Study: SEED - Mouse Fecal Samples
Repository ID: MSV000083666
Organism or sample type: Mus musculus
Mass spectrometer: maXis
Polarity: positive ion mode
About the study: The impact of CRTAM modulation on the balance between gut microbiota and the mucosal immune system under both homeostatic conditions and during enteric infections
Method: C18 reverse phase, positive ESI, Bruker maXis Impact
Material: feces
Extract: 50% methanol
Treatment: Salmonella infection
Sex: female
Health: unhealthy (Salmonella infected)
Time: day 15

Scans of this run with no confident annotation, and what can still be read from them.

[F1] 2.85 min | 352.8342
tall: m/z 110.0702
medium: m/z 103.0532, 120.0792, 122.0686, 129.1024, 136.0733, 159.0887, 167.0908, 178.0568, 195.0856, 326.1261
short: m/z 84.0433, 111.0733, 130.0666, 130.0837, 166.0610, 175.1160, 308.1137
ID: Fragments with one fitting formula: 129.1024 C6H13N2O+, 103.0532 C8H7+, 84.0433 C4H6NO+. Formula: undetermined. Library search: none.

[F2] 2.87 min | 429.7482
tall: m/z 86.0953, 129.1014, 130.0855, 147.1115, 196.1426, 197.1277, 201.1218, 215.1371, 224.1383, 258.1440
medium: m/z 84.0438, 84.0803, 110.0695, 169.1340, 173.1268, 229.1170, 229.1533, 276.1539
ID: Fragments with one fitting formula: 147.1115 C6H15N2O2+, 86.0953 C5H12N+, 84.0803 C5H10N+, 84.0438 C4H6NO+. Possible markers: 86.0953 (leucine or isoleucine immonium), 84.0803 (lysine or pipecolate immonium), 84.0438 (glutamate or glutamine fragment). Formula: undetermined. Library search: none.

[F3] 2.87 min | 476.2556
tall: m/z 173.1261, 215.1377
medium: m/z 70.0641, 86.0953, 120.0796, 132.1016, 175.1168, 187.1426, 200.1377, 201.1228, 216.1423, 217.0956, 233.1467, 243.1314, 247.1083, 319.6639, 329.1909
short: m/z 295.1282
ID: Fragments with one fitting formula: 132.1016 C6H14NO2+, 86.0953 C5H12N+, 70.0641 C4H8N+. Possible markers: 86.0953 (leucine or isoleucine immonium). Formula: undetermined. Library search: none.
